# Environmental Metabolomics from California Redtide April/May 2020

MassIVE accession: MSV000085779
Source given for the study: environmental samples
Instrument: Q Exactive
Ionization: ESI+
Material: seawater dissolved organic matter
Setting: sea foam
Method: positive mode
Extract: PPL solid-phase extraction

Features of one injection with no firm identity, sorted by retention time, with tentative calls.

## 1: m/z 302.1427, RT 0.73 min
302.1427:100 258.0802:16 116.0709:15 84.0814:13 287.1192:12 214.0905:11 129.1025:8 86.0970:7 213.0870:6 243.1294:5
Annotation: C13H21N2O6+; most likely C13H20N2O6 as [M+H]+. No structure assigned. What was isolated is the M+1 isotope of that ion.

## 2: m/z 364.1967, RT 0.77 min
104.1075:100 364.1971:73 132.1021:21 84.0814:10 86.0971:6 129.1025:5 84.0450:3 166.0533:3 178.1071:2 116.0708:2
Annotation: Small ions: 132.1021 C6H14NO2+, 104.1075 C5H14NO+, 86.0971 C5H12N+, 84.0814 C5H10N+. Commonly read as 104.1075 (choline), though other structures fit. Tentative formulas, best first: C16H30NO8+, score 0.85.

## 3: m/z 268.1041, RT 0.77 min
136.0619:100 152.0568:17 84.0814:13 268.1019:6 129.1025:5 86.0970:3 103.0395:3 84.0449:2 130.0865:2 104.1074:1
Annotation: Tentatively Adenosine, Nc1ncnc2c1ncn2C1OC(CO)C(O)C1O (C10H13N5O4, [M+H]+). Likely class: Purine nucleosides.
Peaks:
- 268.1019 = C10H14N5O4+ (precursor)
- 152.0568 = C5H6N5O+
- 136.0619 = C5H6N5+
- 84.0814 = C5H10N+
Possible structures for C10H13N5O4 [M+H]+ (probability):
- Adenosine, Nc1ncnc2c1ncn2C1OC(CO)C(O)C1O (0.66)
- none of these (0.34)

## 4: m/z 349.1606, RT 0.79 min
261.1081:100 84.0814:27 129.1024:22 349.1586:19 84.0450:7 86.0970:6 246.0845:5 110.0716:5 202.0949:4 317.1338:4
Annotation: Tentative composition C14H25N2O8+. Another ion of the same compound would help confirm this.
Peaks:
- 349.1586 = C14H25N2O8+ (precursor)
- 317.1338 = C13H21N2O7+ (CH4O lost)
- 261.1081 = C10H17N2O6+ (C4H8O2 lost)
- 129.1024 = C6H13N2O+
- 86.0970 = C5H12N+
- 84.0814 = C5H10N+
- 84.0450 = C4H6NO+

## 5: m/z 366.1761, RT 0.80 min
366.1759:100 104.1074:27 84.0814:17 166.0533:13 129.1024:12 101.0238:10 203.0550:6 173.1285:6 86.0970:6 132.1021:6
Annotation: Small ions: 173.1285 C8H17N2O2+, 132.1021 C6H14NO2+, 129.1024 C6H13N2O+, 104.1074 C5H14NO+, 101.0238 C4H5O3+, 86.0970 C5H12N+, 84.0814 C5H10N+. Commonly read as 104.1074 (choline), 86.0970 (leucine or isoleucine immonium), 84.0814 (lysine or pipecolate immonium), though other structures fit.

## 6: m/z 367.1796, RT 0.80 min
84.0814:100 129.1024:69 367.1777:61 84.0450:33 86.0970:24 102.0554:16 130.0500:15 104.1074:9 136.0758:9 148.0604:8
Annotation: Small ions: 148.0604 C5H10NO4+, 136.0758 C8H10NO+, 130.0500 C5H8NO3+, 129.1024 C6H13N2O+, 104.1074 C5H14NO+, 102.0554 C4H8NO2+, 86.0970 C5H12N+, 84.0814 C5H10N+, 84.0450 C4H6NO+. Commonly read as 86.0970 (leucine or isoleucine immonium), 84.0814 (lysine or pipecolate immonium), 84.0450 (glutamate or glutamine fragment), though other structures fit. Tentative formulas, best first: C17H27N4O3S+, score 0.30.

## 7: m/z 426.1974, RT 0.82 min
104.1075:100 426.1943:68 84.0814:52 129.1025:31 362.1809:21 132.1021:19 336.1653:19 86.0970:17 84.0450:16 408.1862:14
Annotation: Small ions: 132.1021 C6H14NO2+, 129.1025 C6H13N2O+, 104.1075 C5H14NO+, 86.0970 C5H12N+, 84.0814 C5H10N+, 84.0450 C4H6NO+. Commonly read as 104.1075 (choline), 86.0970 (leucine or isoleucine immonium), 84.0814 (lysine or pipecolate immonium), though other structures fit. Tentative formulas, best first: C18H28N5O7+, score 0.14.

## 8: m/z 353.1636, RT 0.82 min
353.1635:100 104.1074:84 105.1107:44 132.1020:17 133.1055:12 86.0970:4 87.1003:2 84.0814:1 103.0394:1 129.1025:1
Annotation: Small ions: 132.1020 C6H14NO2+, 104.1074 C5H14NO+. Commonly read as 104.1074 (choline), though other structures fit.

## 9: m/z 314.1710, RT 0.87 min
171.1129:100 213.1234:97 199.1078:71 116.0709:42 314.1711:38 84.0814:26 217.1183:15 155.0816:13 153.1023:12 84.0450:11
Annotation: Tentatively Thr-Pro-Pro, CC(O)C(N)C(=O)N1CCCC1C(=O)N1CCCC1C(=O)O or a related isomer (C14H23N3O5, [M+H]+).
Peaks:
- 314.1711 = C14H24N3O5+ (precursor)
- 217.1183 = C9H17N2O4+ (C5H7NO lost)
- 213.1234 = C10H17N2O3+
- 199.1078 = C9H15N2O3+
- 171.1129 = C8H15N2O2+
- 155.0816 = C7H11N2O2+
- 153.1023 = C8H13N2O+
- 116.0709 = C5H10NO2+
- 84.0814 = C5H10N+
- 84.0450 = C4H6NO+
Possible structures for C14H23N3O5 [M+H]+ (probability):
- Thr-Pro-Pro, CC(O)C(N)C(=O)N1CCCC1C(=O)N1CCCC1C(=O)O (0.41)
- Pro-Thr-Pro, CC(O)C(NC(=O)C1CCCN1)C(=O)N1CCCC1C(=O)O (0.04)
- none of these (0.55)

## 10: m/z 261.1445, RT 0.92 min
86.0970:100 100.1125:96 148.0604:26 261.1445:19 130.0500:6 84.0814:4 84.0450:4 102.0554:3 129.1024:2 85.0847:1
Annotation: [M+H]+ of C11H20N2O5; probably Leu-Glu, CC(C)CC(N)C(=O)NC(CCC(=O)O)C(=O)O or a near isomer. Likely class: Carboxylic acids and derivatives.
Peaks:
- 261.1445 = C11H21N2O5+ (precursor)
- 148.0604 = C5H10NO4+
- 130.0500 = C5H8NO3+
- 100.1125 = C6H14N+
- 86.0970 = C5H12N+
- 84.0814 = C5H10N+
Possible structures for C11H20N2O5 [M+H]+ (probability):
- Leu-Glu, CC(C)CC(N)C(=O)NC(CCC(=O)O)C(=O)O (0.83)
- none of these (0.17)

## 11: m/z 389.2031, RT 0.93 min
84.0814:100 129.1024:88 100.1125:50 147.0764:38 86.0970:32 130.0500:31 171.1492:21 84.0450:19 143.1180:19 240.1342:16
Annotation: Tentative composition C16H29N4O7+. A better scan would help confirm this.
Peaks:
- 240.1342 = C11H18N3O3+
- 171.1492 = C9H19N2O+
- 147.0764 = C5H11N2O3+
- 143.1180 = C7H15N2O+
- 130.0500 = C5H8NO3+
- 129.1024 = C6H13N2O+
- 100.1125 = C6H14N+
- 86.0970 = C5H12N+
- 84.0814 = C5H10N+
- 84.0450 = C4H6NO+

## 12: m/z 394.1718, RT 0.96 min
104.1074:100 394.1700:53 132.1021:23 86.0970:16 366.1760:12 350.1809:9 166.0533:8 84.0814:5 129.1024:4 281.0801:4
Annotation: Small ions: 132.1021 C6H14NO2+, 104.1074 C5H14NO+, 86.0970 C5H12N+. Commonly read as 104.1074 (choline), 86.0970 (leucine or isoleucine immonium), though other structures fit.

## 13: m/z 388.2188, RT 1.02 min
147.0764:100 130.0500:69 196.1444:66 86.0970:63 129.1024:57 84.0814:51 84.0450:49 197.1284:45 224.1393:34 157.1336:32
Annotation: Tentatively Gln-Leu-Gln, CC(C)CC(NC(=O)C(N)CCC(N)=O)C(=O)NC(CCC(N)=O)C(=O)O or a related isomer (C16H29N5O6, [M+H]+). Likely class: Polypeptides.
Peaks:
- 224.1393 = C11H18N3O2+
- 197.1284 = C10H17N2O2+
- 196.1444 = C10H18N3O+
- 157.1336 = C8H17N2O+
- 147.0764 = C5H11N2O3+
- 130.0500 = C5H8NO3+
- 129.1024 = C6H13N2O+
- 86.0970 = C5H12N+
- 84.0814 = C5H10N+
- 84.0450 = C4H6NO+
Possible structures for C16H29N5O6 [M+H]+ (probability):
- Gln-Leu-Gln, CC(C)CC(NC(=O)C(N)CCC(N)=O)C(=O)NC(CCC(N)=O)C(=O)O (0.14)
- none of these (0.86)

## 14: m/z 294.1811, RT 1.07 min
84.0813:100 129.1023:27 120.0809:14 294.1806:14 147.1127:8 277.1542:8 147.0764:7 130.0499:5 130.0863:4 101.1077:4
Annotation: Tentatively Lysylphenylalanine, NCCCCC(N)C(=O)NC(Cc1ccccc1)C(=O)O or a related isomer (C15H23N3O3, [M+H]+).
Peaks:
- 294.1806 = C15H24N3O3+ (precursor)
- 277.1542 = C15H21N2O3+ (NH3 lost)
- 147.1127 = C6H15N2O2+
- 147.0764 = C5H11N2O3+
- 130.0863 = C6H12NO2+
- 130.0499 = C5H8NO3+
- 129.1023 = C6H13N2O+
- 120.0809 = C8H10N+
- 101.1077 = C5H13N2+
- 84.0813 = C5H10N+
Possible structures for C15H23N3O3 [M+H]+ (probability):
- Lysylphenylalanine, NCCCCC(N)C(=O)NC(Cc1ccccc1)C(=O)O (0.58)
- phenylalanyllysine, NCCCCC(NC(=O)C(N)Cc1ccccc1)C(=O)O (0.06)
- none of these (0.36)

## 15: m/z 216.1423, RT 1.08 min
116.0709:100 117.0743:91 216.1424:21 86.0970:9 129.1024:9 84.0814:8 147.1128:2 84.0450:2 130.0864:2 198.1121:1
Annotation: C10H19N2O3+; most likely C10H18N2O3 as [M+H]+. No structure assigned. Likely class: Carboxylic acids and derivatives. What was isolated is the M+1 isotope of that ion.

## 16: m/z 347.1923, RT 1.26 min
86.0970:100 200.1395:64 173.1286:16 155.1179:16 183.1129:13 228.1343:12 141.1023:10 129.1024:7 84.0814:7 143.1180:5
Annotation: C14H27N4O6+; most likely C14H26N4O6 as [M+H]+. No structure assigned. A better scan would help confirm this.
Peaks:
- 228.1343 = C10H18N3O3+
- 200.1395 = C9H18N3O2+
- 183.1129 = C9H15N2O2+
- 173.1286 = C8H17N2O2+
- 155.1179 = C8H15N2O+
- 143.1180 = C7H15N2O+
- 141.1023 = C7H13N2O+
- 129.1024 = C6H13N2O+
- 86.0970 = C5H12N+
- 84.0814 = C5H10N+

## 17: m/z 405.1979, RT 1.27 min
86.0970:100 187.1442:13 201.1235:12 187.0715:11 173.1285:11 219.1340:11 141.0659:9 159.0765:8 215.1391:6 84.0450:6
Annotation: C16H29N4O8+; most likely C16H28N4O8 as [M+H]+. No structure assigned.
Peaks:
- 219.1340 = C9H19N2O4+
- 215.1391 = C10H19N2O3+
- 201.1235 = C9H17N2O3+
- 187.1442 = C9H19N2O2+
- 187.0715 = C7H11N2O4+
- 173.1285 = C8H17N2O2+
- 159.0765 = C6H11N2O3+
- 141.0659 = C6H9N2O2+
- 86.0970 = C5H12N+
- 84.0450 = C4H6NO+

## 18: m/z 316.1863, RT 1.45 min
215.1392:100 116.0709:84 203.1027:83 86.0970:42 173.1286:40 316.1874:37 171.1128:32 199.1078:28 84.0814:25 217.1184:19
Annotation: Tentatively Ile-Pro-Ser, CCC(C)C(N)C(=O)N1CCCC1C(=O)NC(CO)C(=O)O or a related isomer (C14H25N3O5, [M+H]+).
Peaks:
- 316.1874 = C14H26N3O5+ (precursor)
- 217.1184 = C9H17N2O4+ (C5H9NO lost)
- 215.1392 = C10H19N2O3+
- 203.1027 = C8H15N2O4+
- 199.1078 = C9H15N2O3+
- 173.1286 = C8H17N2O2+
- 171.1128 = C8H15N2O2+
- 116.0709 = C5H10NO2+
- 86.0970 = C5H12N+
- 84.0814 = C5H10N+
Possible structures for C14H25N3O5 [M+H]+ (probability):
- Ile-Pro-Ser, CCC(C)C(N)C(=O)N1CCCC1C(=O)NC(CO)C(=O)O (0.13)
- Leu-Pro-Ser, CC(C)CC(N)C(=O)N1CCCC1C(=O)NC(CO)C(=O)O (0.06)
- none of these (0.81)

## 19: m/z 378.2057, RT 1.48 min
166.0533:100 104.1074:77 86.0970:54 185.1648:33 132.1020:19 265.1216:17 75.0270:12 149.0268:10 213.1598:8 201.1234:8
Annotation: C16H32N3O5S+; most likely C16H31N3O5S as [M+H]+. No structure assigned. Likely class: Polypeptides.
Peaks:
- 265.1216 = C10H21N2O4S+
- 213.1598 = C11H21N2O2+
- 201.1234 = C9H17N2O3+
- 185.1648 = C10H21N2O+
- 166.0533 = C5H12NO3S+
- 149.0268 = C5H9O3S+
- 132.1020 = C6H14NO2+
- 104.1074 = C5H14NO+
- 86.0970 = C5H12N+
- 75.0270 = C3H7S+
Possible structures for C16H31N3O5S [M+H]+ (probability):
- CC(C)CC(N)C(=O)NC(C(=O)NC(CCS(C)=O)C(=O)O)C(C)C (in silico) (0.12)
- CCC(C)C(N)C(=O)NC(C(=O)NC(CCS(C)=O)C(=O)O)C(C)C (in silico) (0.07)
- none of these (0.81)

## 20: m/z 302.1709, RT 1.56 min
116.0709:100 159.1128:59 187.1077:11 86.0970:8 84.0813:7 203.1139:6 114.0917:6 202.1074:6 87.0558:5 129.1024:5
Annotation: [M+H]+ of C13H23N3O5; probably Ser-Val-Pro, CC(C)C(NC(=O)C(N)CO)C(=O)N1CCCC1C(=O)O or a near isomer. Likely class: Carboxylic acids and derivatives.
Peaks:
- 202.1074 = C9H16NO4+
- 187.1077 = C8H15N2O3+
- 159.1128 = C7H15N2O2+
- 129.1024 = C6H13N2O+
- 116.0709 = C5H10NO2+
- 114.0917 = C6H12NO+
- 87.0558 = C3H7N2O+
- 86.0970 = C5H12N+
- 84.0813 = C5H10N+
Possible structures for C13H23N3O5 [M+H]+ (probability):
- Ser-Val-Pro, CC(C)C(NC(=O)C(N)CO)C(=O)N1CCCC1C(=O)O (0.71)
- none of these (0.29)

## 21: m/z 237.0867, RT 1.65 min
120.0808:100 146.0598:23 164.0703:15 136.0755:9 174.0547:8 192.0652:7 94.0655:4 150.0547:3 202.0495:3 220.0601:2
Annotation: Likely Formylkynurenine, NC(CC(=O)c1ccccc1NC=O)C(=O)O (C11H12N2O4, [M+H]+).
Peaks:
- 192.0652 = C10H10NO3+ (CH3NO lost)
- 174.0547 = C10H8NO2+ (CH5NO2 lost)
- 164.0703 = C9H10NO2+ from *CC(=O)c1ccccc1NC=O
- 146.0598 = C9H8NO+ (C2H5NO3 lost)
- 136.0755 = C8H10NO+
- 120.0808 = C8H10N+
- 94.0655 = C6H8N+
Possible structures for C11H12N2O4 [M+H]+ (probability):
- Formylkynurenine, NC(CC(=O)c1ccccc1NC=O)C(=O)O (0.81)
- 4-(2-aminophenyl)-2-formamido-4-oxobutanoic acid, Nc1ccccc1C(=O)CC(NC=O)C(=O)O (0.05)
- none of these (0.14)

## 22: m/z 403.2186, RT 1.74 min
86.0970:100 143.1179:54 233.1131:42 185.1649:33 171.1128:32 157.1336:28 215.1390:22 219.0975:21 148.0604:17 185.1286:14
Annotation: C17H31N4O7+; most likely C17H30N4O7 as [M+H]+. No structure assigned.
Peaks:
- 233.1131 = C9H17N2O5+
- 219.0975 = C8H15N2O5+
- 215.1390 = C10H19N2O3+
- 185.1649 = C10H21N2O+
- 185.1286 = C9H17N2O2+
- 171.1128 = C8H15N2O2+
- 157.1336 = C8H17N2O+
- 148.0604 = C5H10NO4+
- 143.1179 = C7H15N2O+
- 86.0970 = C5H12N+

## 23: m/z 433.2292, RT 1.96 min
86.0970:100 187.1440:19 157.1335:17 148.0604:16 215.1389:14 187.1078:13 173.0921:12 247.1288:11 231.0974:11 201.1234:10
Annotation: C18H33N4O8+; most likely C18H32N4O8 as [M+H]+. No structure assigned.
Peaks:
- 247.1288 = C10H19N2O5+
- 231.0974 = C9H15N2O5+
- 215.1389 = C10H19N2O3+
- 201.1234 = C9H17N2O3+
- 187.1440 = C9H19N2O2+
- 187.1078 = C8H15N2O3+
- 173.0921 = C7H13N2O3+
- 157.1335 = C8H17N2O+
- 148.0604 = C5H10NO4+
- 86.0970 = C5H12N+

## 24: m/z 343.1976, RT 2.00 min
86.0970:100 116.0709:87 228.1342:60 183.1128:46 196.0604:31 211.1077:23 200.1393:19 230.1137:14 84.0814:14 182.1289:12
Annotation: Tentatively Leu-Asn-Pro, CC(C)CC(N)C(=O)NC(CC(N)=O)C(=O)N1CCCC1C(=O)O or a related isomer (C15H26N4O5, [M+H]+). Likely class: Polypeptides.
Peaks:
- 230.1137 = C9H16N3O4+
- 228.1342 = C10H18N3O3+
- 211.1077 = C10H15N2O3+
- 200.1393 = C9H18N3O2+
- 196.0604 = C9H10NO4+
- 183.1128 = C9H15N2O2+
- 182.1289 = C9H16N3O+
- 116.0709 = C5H10NO2+
- 86.0970 = C5H12N+
- 84.0814 = C5H10N+
Possible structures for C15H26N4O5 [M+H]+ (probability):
- Leu-Asn-Pro, CC(C)CC(N)C(=O)NC(CC(N)=O)C(=O)N1CCCC1C(=O)O (0.52)
- Ile-Asn-Pro, CCC(C)C(N)C(=O)NC(CC(N)=O)C(=O)N1CCCC1C(=O)O (0.08)
- none of these (0.40)

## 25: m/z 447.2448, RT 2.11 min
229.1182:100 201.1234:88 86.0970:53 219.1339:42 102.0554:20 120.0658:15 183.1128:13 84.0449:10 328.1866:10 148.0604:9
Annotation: Tentatively Asp-Leu-Leu-Ser, CC(C)CC(NC(=O)C(N)CC(=O)O)C(=O)NC(CC(C)C)C(=O)NC(CO)C(=O)O or a related isomer (C19H34N4O8, [M+H]+). Likely class: Polypeptides.
Peaks:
- 328.1866 = C15H26N3O5+
- 229.1182 = C10H17N2O4+
- 219.1339 = C9H19N2O4+
- 201.1234 = C9H17N2O3+
- 183.1128 = C9H15N2O2+
- 148.0604 = C5H10NO4+
- 120.0658 = C4H10NO3+
- 102.0554 = C4H8NO2+
- 86.0970 = C5H12N+
- 84.0449 = C4H6NO+

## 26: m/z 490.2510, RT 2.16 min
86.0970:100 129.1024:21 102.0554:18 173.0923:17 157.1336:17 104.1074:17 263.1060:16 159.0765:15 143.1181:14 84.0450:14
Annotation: Small ions: 173.0923 C7H13N2O3+, 159.0765 C6H11N2O3+, 157.1336 C8H17N2O+, 143.1181 C7H15N2O+, 129.1024 C6H13N2O+, 104.1074 C5H14NO+, 102.0554 C4H8NO2+, 86.0970 C5H12N+, 84.0450 C4H6NO+. Commonly read as 104.1074 (choline), 86.0970 (leucine or isoleucine immonium), though other structures fit. Tentative formulas, best first: C20H36N5O9+, score 0.24.

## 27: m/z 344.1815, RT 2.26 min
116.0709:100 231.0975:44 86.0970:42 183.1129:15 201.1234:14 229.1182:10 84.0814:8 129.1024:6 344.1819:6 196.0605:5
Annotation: Tentatively Leu-Asp-Pro, CC(C)CC(N)C(=O)NC(CC(=O)O)C(=O)N1CCCC1C(=O)O or a related isomer (C15H25N3O6, [M+H]+). Likely class: Polypeptides.
Peaks:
- 344.1819 = C15H26N3O6+ (precursor)
- 231.0975 = C9H15N2O5+
- 229.1182 = C10H17N2O4+
- 201.1234 = C9H17N2O3+
- 196.0605 = C9H10NO4+
- 183.1129 = C9H15N2O2+
- 129.1024 = C6H13N2O+
- 116.0709 = C5H10NO2+
- 86.0970 = C5H12N+
- 84.0814 = C5H10N+
Possible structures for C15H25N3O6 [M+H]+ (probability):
- Ile-Asp-Pro, CCC(C)C(N)C(=O)NC(CC(=O)O)C(=O)N1CCCC1C(=O)O (0.18)
- Leu-Asp-Pro, CC(C)CC(N)C(=O)NC(CC(=O)O)C(=O)N1CCCC1C(=O)O (0.17)
- none of these (0.65)

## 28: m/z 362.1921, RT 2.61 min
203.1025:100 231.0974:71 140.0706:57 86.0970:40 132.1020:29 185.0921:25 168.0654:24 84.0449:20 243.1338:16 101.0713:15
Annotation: Tentatively Thr-Glu-Ile, CCC(C)C(NC(=O)C(CCC(=O)O)NC(=O)C(N)C(C)O)C(=O)O or a related isomer (C15H27N3O7, [M+H]+). Likely class: Polypeptides.
Peaks:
- 243.1338 = C11H19N2O4+
- 231.0974 = C9H15N2O5+
- 203.1025 = C8H15N2O4+
- 185.0921 = C8H13N2O3+
- 168.0654 = C8H10NO3+
- 140.0706 = C7H10NO2+
- 132.1020 = C6H14NO2+
- 101.0713 = C4H9N2O+
- 86.0970 = C5H12N+
- 84.0449 = C4H6NO+
Possible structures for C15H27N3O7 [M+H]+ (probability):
- Thr-Glu-Leu, CC(C)CC(NC(=O)C(CCC(=O)O)NC(=O)C(N)C(C)O)C(=O)O (0.25)
- Thr-Glu-Ile, CCC(C)C(NC(=O)C(CCC(=O)O)NC(=O)C(N)C(C)O)C(=O)O (0.09)
- none of these (0.66)

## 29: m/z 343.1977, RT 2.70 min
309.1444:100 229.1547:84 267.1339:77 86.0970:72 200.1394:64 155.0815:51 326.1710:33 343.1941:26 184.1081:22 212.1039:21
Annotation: Ion formula C15H27N4O5+; adduct and structure open. Likely class: Carboxylic acids and derivatives.
Peaks:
- 343.1941 = C15H27N4O5+ (precursor)
- 326.1710 = C15H24N3O5+ (NH3 lost)
- 267.1339 = C13H19N2O4+ (C2H8N2O lost)
- 229.1547 = C11H21N2O3+
- 212.1039 = C9H14N3O3+
- 200.1394 = C9H18N3O2+
- 184.1081 = C8H14N3O2+
- 155.0815 = C7H11N2O2+
- 86.0970 = C5H12N+

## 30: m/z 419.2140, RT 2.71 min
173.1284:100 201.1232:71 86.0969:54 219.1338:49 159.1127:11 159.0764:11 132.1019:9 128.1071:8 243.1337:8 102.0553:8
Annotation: Small ions: 173.1284 C8H17N2O2+, 159.1127 C7H15N2O2+, 159.0764 C6H11N2O3+, 132.1019 C6H14NO2+, 128.1071 C7H14NO+, 102.0553 C4H8NO2+, 86.0969 C5H12N+. Commonly read as 86.0969 (leucine or isoleucine immonium), though other structures fit.

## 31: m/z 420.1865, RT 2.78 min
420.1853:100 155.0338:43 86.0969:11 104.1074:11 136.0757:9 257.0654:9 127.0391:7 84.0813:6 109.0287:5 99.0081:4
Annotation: Small ions: 136.0757 C8H10NO+, 127.0391 C6H7O3+, 109.0287 C6H5O2+, 104.1074 C5H14NO+, 99.0081 C4H3O3+, 86.0969 C5H12N+, 84.0813 C5H10N+. Commonly read as 136.0757 (tyrosine immonium), 104.1074 (choline), 86.0969 (leucine or isoleucine immonium), though other structures fit.

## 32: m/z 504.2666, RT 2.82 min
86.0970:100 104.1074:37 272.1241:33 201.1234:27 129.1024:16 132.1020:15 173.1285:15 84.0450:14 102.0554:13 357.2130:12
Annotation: C21H38N5O9+; most likely C21H37N5O9 as [M+H]+. No structure assigned. A better scan would help confirm this.
Peaks:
- 272.1241 = C11H18N3O5+
- 201.1234 = C9H17N2O3+
- 173.1285 = C8H17N2O2+
- 132.1020 = C6H14NO2+
- 129.1024 = C6H13N2O+
- 104.1074 = C5H14NO+
- 102.0554 = C4H8NO2+
- 86.0970 = C5H12N+
- 84.0450 = C4H6NO+

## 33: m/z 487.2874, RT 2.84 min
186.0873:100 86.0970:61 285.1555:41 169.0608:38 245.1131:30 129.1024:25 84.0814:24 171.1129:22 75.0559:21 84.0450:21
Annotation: C21H39N6O7+; most likely C21H38N6O7 as [M+H]+. No structure assigned. Likely class: Carboxylic acids and derivatives.
Peaks:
- 285.1555 = C12H21N4O4+
- 245.1131 = C10H17N2O5+
- 186.0873 = C7H12N3O3+
- 171.1129 = C8H15N2O2+
- 169.0608 = C7H9N2O3+
- 129.1024 = C6H13N2O+
- 86.0970 = C5H12N+
- 84.0814 = C5H10N+
- 84.0450 = C4H6NO+
- 75.0559 = C2H7N2O+

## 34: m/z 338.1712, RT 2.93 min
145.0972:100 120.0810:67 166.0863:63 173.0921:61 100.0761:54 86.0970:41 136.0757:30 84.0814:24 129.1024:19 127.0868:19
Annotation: Tentatively Ala-Thr-Phe, CC(N)C(=O)NC(C(=O)NC(Cc1ccccc1)C(=O)O)C(C)O or a related isomer (C16H23N3O5, [M+H]+).
Peaks:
- 173.0921 = C7H13N2O3+
- 166.0863 = C9H12NO2+
- 136.0757 = C8H10NO+
- 129.1024 = C6H13N2O+
- 127.0868 = C6H11N2O+
- 120.0810 = C8H10N+
- 100.0761 = C5H10NO+
- 86.0970 = C5H12N+
- 84.0814 = C5H10N+
Possible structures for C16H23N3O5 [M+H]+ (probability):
- Ala-Thr-Phe, CC(N)C(=O)NC(C(=O)NC(Cc1ccccc1)C(=O)O)C(C)O (0.62)
- Thr-Ala-Phe, CC(NC(=O)C(N)C(C)O)C(=O)NC(Cc1ccccc1)C(=O)O (0.05)
- none of these (0.33)
